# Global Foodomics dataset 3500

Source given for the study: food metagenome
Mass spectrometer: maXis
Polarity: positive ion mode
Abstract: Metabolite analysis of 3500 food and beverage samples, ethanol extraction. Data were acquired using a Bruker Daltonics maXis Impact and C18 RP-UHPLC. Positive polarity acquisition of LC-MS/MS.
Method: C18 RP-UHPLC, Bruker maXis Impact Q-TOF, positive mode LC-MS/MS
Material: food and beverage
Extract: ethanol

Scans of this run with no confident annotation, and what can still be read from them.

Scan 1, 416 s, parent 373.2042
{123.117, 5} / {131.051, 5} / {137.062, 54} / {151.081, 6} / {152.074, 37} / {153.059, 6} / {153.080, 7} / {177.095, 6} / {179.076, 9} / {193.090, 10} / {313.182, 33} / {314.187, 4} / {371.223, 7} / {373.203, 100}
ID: Small ions: 123.117 C9H15+.

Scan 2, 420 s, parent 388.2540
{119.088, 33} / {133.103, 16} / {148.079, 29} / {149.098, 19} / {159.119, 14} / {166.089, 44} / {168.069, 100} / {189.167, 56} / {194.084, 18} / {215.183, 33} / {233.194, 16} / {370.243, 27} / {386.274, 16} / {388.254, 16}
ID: No annotation.

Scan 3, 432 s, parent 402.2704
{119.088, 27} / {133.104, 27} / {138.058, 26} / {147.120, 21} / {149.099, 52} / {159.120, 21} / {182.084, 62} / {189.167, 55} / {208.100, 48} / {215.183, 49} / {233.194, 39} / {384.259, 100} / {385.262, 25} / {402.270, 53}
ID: Unassigned.

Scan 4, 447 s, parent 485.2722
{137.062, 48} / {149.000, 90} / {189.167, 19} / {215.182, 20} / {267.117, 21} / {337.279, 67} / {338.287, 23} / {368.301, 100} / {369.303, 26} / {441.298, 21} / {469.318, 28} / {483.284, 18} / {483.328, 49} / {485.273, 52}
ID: Unassigned.

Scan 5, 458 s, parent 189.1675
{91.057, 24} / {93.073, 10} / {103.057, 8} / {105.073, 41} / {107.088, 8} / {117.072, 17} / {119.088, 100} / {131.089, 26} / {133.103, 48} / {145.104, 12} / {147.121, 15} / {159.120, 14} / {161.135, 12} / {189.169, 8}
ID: Losses from the precursor: C3H6 to 147.121. Small ions: 133.103 C10H13+.

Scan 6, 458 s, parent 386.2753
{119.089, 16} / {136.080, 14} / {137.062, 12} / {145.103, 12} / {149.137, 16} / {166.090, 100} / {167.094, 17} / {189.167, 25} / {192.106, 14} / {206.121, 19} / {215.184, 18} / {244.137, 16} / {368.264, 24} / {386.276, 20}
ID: Small ions: 145.103 C11H13+.

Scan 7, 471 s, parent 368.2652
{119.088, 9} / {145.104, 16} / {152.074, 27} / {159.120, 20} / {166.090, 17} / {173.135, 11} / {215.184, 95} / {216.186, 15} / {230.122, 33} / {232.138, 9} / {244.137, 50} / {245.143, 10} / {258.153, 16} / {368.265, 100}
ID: Ion formula probably C21H38NO2S+.
Peaks: 368.265 precursor; 258.153 C13H24NO2S+; 244.137 C12H22NO2S+; 232.138 C11H22NO2S+; 230.122 C11H20NO2S+; 215.184 C13H27S+; 173.135 C13H17+; 166.090 C6H16NO2S+

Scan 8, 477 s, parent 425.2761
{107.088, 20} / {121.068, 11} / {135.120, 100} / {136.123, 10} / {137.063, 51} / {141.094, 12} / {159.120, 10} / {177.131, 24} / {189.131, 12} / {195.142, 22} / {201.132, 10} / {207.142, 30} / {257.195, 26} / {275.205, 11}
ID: Ion formula probably C24H38N2NaO3+. Another ion of the same compound would help confirm this. Much of the strong signal is not assigned to this ion.

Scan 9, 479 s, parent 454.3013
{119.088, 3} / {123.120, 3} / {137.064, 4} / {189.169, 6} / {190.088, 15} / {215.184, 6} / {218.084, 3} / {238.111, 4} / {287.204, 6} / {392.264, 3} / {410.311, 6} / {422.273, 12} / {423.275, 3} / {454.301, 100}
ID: No confident match or formula.

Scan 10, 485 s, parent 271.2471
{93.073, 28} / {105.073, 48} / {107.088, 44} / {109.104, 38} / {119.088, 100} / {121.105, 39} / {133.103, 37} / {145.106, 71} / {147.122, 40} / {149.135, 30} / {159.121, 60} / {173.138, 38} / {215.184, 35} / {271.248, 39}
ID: Unassigned.

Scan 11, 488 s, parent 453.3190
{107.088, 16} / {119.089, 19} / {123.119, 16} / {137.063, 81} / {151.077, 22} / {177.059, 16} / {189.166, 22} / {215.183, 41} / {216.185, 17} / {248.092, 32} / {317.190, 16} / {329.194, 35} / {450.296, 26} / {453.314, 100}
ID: Small ions: 151.077 C9H11O2+.

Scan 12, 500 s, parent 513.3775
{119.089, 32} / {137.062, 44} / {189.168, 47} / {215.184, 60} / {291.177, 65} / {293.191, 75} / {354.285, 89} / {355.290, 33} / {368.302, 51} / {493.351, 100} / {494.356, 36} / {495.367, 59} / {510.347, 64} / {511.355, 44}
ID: Unknown.

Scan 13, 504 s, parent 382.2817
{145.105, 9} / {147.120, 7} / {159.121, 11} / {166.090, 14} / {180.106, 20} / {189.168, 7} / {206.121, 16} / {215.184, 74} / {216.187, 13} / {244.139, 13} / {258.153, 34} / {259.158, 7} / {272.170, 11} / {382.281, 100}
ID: Unassigned.

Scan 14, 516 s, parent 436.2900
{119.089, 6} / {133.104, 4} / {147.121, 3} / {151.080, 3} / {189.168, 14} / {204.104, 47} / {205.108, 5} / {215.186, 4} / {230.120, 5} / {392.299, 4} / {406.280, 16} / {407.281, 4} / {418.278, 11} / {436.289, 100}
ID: Formula candidates: C25H42NO3S+ (score 0.20, explains 61%).

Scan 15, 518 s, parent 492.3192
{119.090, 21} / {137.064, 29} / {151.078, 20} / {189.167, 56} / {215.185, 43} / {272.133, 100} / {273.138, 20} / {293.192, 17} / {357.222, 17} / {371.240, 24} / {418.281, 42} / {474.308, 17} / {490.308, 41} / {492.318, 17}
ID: Unassigned.
